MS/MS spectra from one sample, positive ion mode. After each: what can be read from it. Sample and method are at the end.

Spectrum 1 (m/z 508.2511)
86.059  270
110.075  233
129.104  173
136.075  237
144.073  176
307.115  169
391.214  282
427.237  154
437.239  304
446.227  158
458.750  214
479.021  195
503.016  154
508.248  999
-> Likely formula C22H33N7O7 ([M+H]+, ion C22H34N7O7+). A better scan would help confirm this. (p = 0.90). RT 2.1 min.
Candidates for C22H33N7O7 [M+H]+, with the chance of each: 0.17 CCC(C)C(NC(=O)CNC(=O)C1CCC(=O)N1)C(=O)NC(Cc1cnc[nH]1)C(=O)NC(C)C(=O)O (in silico); 0.83 something else
Peak assignments: 86.059 C4H8NO+; 136.075 C8H10NO+; 391.214 C14H29N7O6+•; 437.239 C21H33N4O6+ loss of CHN3O; 446.227 C21H30N6O5+•; 508.248 C22H34N7O7+ (precursor)

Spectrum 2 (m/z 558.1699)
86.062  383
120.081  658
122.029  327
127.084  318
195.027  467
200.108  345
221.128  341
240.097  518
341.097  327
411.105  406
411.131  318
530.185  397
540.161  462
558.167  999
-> Likely formula C22H31N5O8S2 ([M+H]+, ion C22H32N5O8S2+). A better scan would help confirm this. (p = 0.79). RT 2.2 min.
Peak assignments: 195.027 C13H7S+; 200.108 C13H14NO+; 221.128 C12H17N2O2+; 240.097 C10H14N3O4+; 411.105 C18H23N2O5S2+; 540.161 C22H30N5O7S2+ loss of H2O; 558.167 C22H32N5O8S2+ (precursor)

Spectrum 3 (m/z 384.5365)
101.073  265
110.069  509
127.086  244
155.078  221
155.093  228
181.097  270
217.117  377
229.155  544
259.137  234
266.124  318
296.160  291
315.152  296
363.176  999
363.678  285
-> Unknown. RT 2.2 min.

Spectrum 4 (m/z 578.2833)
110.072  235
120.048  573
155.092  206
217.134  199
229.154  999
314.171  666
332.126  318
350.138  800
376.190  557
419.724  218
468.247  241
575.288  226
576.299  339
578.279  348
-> Likely formula C24H43N5O9S ([M+H]+, ion C24H44N5O9S+). (p = 0.83). RT 2.2 min.
Candidates for C24H43N5O9S [M+H]+, with the chance of each: 0.07 CC(C)CC(NC(=O)C1CCCN1C(=O)C(CCS(C)=O)NC(=O)C(NC(=O)C(N)C(C)O)C(C)O)C(=O)O (in silico); 0.03 CCC(C)C(NC(=O)C1CCCN1C(=O)C(CCS(C)=O)NC(=O)C(NC(=O)C(N)C(C)O)C(C)O)C(=O)O (in silico); 0.90 something else
Peak assignments: 110.072 C5H8N3+; 120.048 C4H10NOS+; 155.092 C6H11N4O+; 217.134 C13H17N2O+; 229.154 C11H21N2O3+; 314.171 C14H24N3O5+; 332.126 C13H22N3O5S+; 350.138 C13H24N3O6S+; 376.190 C16H30N3O5S+; 578.279 C24H44N5O9S+ (precursor)

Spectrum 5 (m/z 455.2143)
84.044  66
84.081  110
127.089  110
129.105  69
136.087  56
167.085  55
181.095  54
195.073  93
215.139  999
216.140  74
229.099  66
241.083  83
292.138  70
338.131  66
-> Tentative composition C20H31N4O8+. (p = 0.89). RT 2.2 min.
Peak assignments: 84.044 C4H6NO+; 84.081 C5H10N+; 136.087 C7H10N3+; 167.085 C13H11+; 215.139 C10H19N2O3+; 229.099 C18H13+; 241.083 C10H13N2O5+; 292.138 C12H22NO7+

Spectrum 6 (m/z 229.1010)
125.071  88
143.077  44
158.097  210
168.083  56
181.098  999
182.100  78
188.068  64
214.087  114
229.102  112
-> [M+H]+ of C10H16N2O2S; a weak lead is cyclo(methionylpropyl), CSCCC1NC(=O)C2CCCN2C1=O or something close to it. (p = 0.63). RT 2.2 min.
Candidates for C10H16N2O2S [M+H]+, with the chance of each: 0.63 cyclo(methionylpropyl), CSCCC1NC(=O)C2CCCN2C1=O; 0.37 something else
Peak assignments: 125.071 C6H9N2O+; 168.083 C9H14NS+ loss of CH3NO2; 181.098 C9H13N2O2+ loss of CH4S; 229.102 C10H17N2O2S+ (precursor)

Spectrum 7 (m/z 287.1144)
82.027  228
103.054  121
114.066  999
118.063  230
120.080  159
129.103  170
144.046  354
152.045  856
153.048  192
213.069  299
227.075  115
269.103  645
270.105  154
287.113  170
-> Likely formula C14H14N4O3 ([M+H]+, ion C14H15N4O3+). (p = 0.70). RT 2.2 min.
Peak assignments: 103.054 C8H7+; 114.066 C4H8N3O+; 152.045 C6H6N3O2+; 269.103 C14H13N4O2+ loss of H2O; 287.113 C14H15N4O3+ (precursor)

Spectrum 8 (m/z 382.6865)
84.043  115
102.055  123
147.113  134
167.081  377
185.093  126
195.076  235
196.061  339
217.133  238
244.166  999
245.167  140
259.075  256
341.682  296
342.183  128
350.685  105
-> Fragments with one fitting formula: 102.055 C4H8NO2+. RT 2.2 min.

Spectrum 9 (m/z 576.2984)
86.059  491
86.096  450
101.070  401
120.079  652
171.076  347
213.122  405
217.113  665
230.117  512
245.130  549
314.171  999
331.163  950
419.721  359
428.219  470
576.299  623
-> Fragments with one fitting formula: 101.070 C4H9N2O+, 86.096 C5H12N+, 86.059 C4H8NO+. RT 2.2 min.

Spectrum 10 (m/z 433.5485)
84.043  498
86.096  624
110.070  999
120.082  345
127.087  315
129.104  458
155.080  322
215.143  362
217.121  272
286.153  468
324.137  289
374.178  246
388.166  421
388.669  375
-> Fragments with one fitting formula: 127.087 C6H11N2O+, 86.096 C5H12N+. RT 2.2 min.

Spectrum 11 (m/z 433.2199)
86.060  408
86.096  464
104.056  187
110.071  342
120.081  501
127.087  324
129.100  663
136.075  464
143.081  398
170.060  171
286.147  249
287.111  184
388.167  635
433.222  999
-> Likely formula C20H28N6O5 ([M+H]+, ion C20H29N6O5+). A better scan would help confirm this. (p = 0.88). RT 2.3 min.
Candidates, with the chance of each: 0.11 N=C(N)NCCCC(NC(=O)C1CCC(=O)N1)C(=O)NC(Cc1ccccc1)C(=O)O as [M+H]+ (in silico); 0.03 Glu-Arg-Phe, NC(N)=NCCCC(NC(=O)C(N)CCC(=O)O)C(=O)NC(Cc1ccccc1)C(=O)O as [M+H-H2O]+; 0.86 something else
Peak assignments: 86.060 C4H8NO+; 86.096 C5H12N+; 110.071 C5H8N3+; 127.087 C6H11N2O+; 136.075 C8H10NO+; 143.081 C6H11N2O2+; 170.060 C11H8NO+; 287.111 C9H15N6O5+; 433.222 C20H29N6O5+ (precursor)

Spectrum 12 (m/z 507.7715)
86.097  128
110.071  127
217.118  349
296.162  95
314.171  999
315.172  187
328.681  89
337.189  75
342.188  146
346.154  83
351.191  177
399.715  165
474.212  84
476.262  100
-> Fragments with one fitting formula: 86.097 C5H12N+. RT 2.3 min.

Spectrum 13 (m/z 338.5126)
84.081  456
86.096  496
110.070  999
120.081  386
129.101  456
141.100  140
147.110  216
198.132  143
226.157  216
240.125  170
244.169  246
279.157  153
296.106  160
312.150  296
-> Fragments with one fitting formula: 86.096 C5H12N+, 84.081 C5H10N+. RT 2.3 min.

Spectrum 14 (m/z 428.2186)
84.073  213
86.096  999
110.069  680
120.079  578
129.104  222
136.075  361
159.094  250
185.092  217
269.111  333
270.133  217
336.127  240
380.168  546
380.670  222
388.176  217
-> Tentative composition C23H30N3O5+. RT 2.3 min.

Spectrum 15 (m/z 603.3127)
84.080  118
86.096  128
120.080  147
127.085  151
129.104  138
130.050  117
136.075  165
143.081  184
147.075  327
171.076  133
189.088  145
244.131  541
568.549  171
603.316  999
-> Likely formula C29H42N6O8 ([M+H]+, ion C29H43N6O8+). A better scan would help confirm this. (p = 0.70). RT 2.3 min.
Candidates for C29H42N6O8 [M+H]+, with the chance of each: 0.27 CC(C)C(N)C(=O)N1CCCC1C(=O)NC(Cc1ccc(O)cc1)C(=O)N1CCCC1C(=O)NC(CCC(N)=O)C(=O)O; 0.03 CC(C)C(NC(=O)C1CCCN1)C(=O)NC(Cc1ccc(O)cc1)C(=O)NC(CCC(N)=O)C(=O)N1CCCC1C(=O)O (in silico); 0.70 something else
Peak assignments: 84.080 C5H10N+; 86.096 C5H12N+; 130.050 C5H8NO3+; 136.075 C8H10NO+; 143.081 C6H11N2O2+; 171.076 C7H11N2O3+; 189.088 C8H9N6+; 603.316 C29H43N6O8+ (precursor)

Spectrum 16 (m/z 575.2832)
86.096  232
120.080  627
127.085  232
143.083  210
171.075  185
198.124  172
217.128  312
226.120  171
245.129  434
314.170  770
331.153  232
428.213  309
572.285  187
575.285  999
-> [M+H]+ of C27H38N6O8; a weak lead is NC(=O)CCC(NC(=O)C1CCCN1C(=O)C1CCCN1C(=O)C(N)Cc1ccccc1)C(=O)NC(CO)C(=O)O or something close to it. Class: Polypeptides. A better scan would help confirm this. (p = 0.69). RT 2.3 min.
Candidates for C27H38N6O8 [M+H]+, with the chance of each: 0.69 NC(=O)CCC(NC(=O)C1CCCN1C(=O)C1CCCN1C(=O)C(N)Cc1ccccc1)C(=O)NC(CO)C(=O)O; 0.31 something else
Peak assignments: 86.096 C5H12N+; 127.085 C6H11N2O+; 171.075 C5H9N5O2+•; 198.124 C9H16N3O2+; 217.128 C8H17N4O3+; 245.129 C14H17N2O2+; 314.170 C14H24N3O5+; 428.213 C18H30N5O7+; 575.285 C27H39N6O8+ (precursor)

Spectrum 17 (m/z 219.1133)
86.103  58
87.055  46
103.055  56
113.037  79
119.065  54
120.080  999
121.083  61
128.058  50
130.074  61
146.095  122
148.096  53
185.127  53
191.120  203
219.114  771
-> Likely formula C12H14N2O2 ([M+H]+, ion C12H15N2O2+). A better scan would help confirm this. (p = 0.92). RT 2.3 min.
Candidates for C12H14N2O2 [M+H]+, with the chance of each: 0.47 Cyclo(L-Phe-Ala), CC1NC(=O)C(Cc2ccccc2)NC1=O; 0.53 something else
Peak assignments: 87.055 C3H7N2O+; 103.055 C8H7+; 219.114 C12H15N2O2+ (precursor)

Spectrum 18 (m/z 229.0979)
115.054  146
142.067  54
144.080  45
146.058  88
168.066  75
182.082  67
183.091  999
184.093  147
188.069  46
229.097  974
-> [M+H]+ of C13H12N2O2, probably CC1=NC(C(=O)O)Cc2c1[nH]c1ccccc21. (p = 0.70). RT 2.3 min.
Candidates for C13H12N2O2 [M+H]+, with the chance of each: 0.70 CC1=NC(C(=O)O)Cc2c1[nH]c1ccccc21; 0.30 something else
Peak assignments: 115.054 C9H7+; 144.080 C10H10N+ loss of C3H3NO2; 183.091 C12H11N2+ loss of CH2O2; 188.069 C11H10NO2+ loss of C2H3N; 229.097 C13H13N2O2+ (precursor)

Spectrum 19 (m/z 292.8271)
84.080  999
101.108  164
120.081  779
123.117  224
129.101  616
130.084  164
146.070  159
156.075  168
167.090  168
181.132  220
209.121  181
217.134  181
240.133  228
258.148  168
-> Fragments with one fitting formula: 84.080 C5H10N+. RT 2.3 min.

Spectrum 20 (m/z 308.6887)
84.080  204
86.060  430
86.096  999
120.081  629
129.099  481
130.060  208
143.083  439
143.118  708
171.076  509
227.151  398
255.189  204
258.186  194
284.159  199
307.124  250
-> Fragments with one fitting formula: 86.096 C5H12N+, 86.060 C4H8NO+, 84.080 C5H10N+. RT 2.3 min.

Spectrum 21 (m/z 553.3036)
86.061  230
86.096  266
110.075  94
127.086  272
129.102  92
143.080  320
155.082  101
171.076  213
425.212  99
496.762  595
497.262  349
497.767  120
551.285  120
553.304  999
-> Fragments with one fitting formula: 86.096 C5H12N+, 86.061 C4H8NO+. RT 2.3 min.

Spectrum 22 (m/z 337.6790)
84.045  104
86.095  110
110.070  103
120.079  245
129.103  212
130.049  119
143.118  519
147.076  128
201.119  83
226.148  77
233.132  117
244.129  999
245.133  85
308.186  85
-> Fragments with one fitting formula: 130.049 C5H8NO3+, 129.103 C6H13N2O+, 84.045 C4H6NO+. RT 2.4 min.

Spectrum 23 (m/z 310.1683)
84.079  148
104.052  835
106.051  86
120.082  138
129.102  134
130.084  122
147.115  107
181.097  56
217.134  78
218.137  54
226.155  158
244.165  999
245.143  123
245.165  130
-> Candidate ion formulas, none certain: C13H28NO5S+ (score 0.14, explains 56%). RT 2.4 min.

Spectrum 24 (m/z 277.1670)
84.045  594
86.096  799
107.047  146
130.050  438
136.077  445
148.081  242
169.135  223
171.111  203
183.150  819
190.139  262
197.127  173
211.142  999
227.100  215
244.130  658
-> Fragments with one fitting formula: 86.096 C5H12N+, 84.045 C4H6NO+. RT 2.4 min.

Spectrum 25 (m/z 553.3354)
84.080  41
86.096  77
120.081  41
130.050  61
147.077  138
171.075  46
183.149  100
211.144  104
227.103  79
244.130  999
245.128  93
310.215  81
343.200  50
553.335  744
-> [M+H]+ of C26H44N6O7; a weak lead is CC(C)CC(N)C(=O)N1CCCC1C(=O)NC(C(=O)N1CCCC1C(=O)NC(CCC(N)=O)C(=O)O)C(C)C or something close to it. (p = 0.51). RT 2.4 min.
Candidates for C26H44N6O7 [M+H]+, with the chance of each: 0.51 CC(C)CC(N)C(=O)N1CCCC1C(=O)NC(C(=O)N1CCCC1C(=O)NC(CCC(N)=O)C(=O)O)C(C)C; 0.07 CCC(C)C(N)C(=O)N1CCCC1C(=O)NC(C(=O)N1CCCC1C(=O)NC(CCC(N)=O)C(=O)O)C(C)C (in silico); 0.42 something else
Peak assignments: 84.080 C5H10N+; 86.096 C5H12N+; 130.050 C5H8NO3+; 147.077 C5H11N2O3+; 183.149 C10H19N2O+; 211.144 C11H19N2O2+; 245.128 C14H17N2O2+; 343.200 C20H27N2O3+; 553.335 C26H45N6O7+ (precursor)

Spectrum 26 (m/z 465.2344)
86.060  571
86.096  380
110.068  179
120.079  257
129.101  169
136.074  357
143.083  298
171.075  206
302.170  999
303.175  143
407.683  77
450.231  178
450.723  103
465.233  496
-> Tentative composition C22H33N4O7+. (p = 0.63). RT 2.4 min.
Candidates for C22H32N4O7 [M+H]+, with the chance of each: 0.10 CCC(C)C(N)C(=O)NCC(=O)N1CC(O)CC1C(=O)NC(Cc1ccc(O)cc1)C(=O)O (in silico); 0.04 CCC(C)C(NC(=O)C1CC(O)CN1C(=O)CNC(=O)C(N)Cc1ccc(O)cc1)C(=O)O (in silico); 0.86 something else
Peak assignments: 86.060 C4H8NO+; 86.096 C5H12N+; 129.101 C6H13N2O+; 302.170 C13H24N3O5+; 465.233 C22H33N4O7+ (precursor)

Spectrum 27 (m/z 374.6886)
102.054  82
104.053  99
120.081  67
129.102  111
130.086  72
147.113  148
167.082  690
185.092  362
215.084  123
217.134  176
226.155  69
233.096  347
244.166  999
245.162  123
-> Fragments with one fitting formula: 102.054 C4H8NO2+. RT 2.4 min.

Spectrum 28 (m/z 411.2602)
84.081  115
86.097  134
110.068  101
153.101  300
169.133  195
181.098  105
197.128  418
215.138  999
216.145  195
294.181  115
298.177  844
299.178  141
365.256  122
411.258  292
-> Likely formula C20H34N4O5 ([M+H]+, ion C20H35N4O5+). (p = 0.90). RT 2.4 min.
Peak assignments: 84.081 C5H10N+; 86.097 C5H12N+; 153.101 C8H13N2O+; 169.133 C9H17N2O+; 181.098 C9H13N2O2+; 197.128 C10H17N2O2+; 215.138 C10H19N2O3+; 294.181 C15H24N3O3+; 298.177 C14H24N3O4+; 365.256 C19H33N4O3+ loss of CH2O2; 411.258 C20H35N4O5+ (precursor)

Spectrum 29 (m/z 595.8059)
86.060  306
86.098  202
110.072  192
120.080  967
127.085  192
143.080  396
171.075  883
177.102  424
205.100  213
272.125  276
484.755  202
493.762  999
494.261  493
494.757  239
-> Fragments with one fitting formula: 86.060 C4H8NO+. RT 2.4 min.

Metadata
Source given for the study: Homo sapiens
Instrument: maXis
Preparation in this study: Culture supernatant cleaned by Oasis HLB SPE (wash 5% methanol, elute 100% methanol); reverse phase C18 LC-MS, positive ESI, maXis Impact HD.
This injection: extract: SPE, 100% methanol elution; method: C18 reverse phase, positive ESI, maXis Impact HD; setting: anaerobic; strain: Lactobacillus gasseri EX336960VC15; medium: reinforced clostridial medium; material: culture supernatant
Dataset: HMP cultures full set
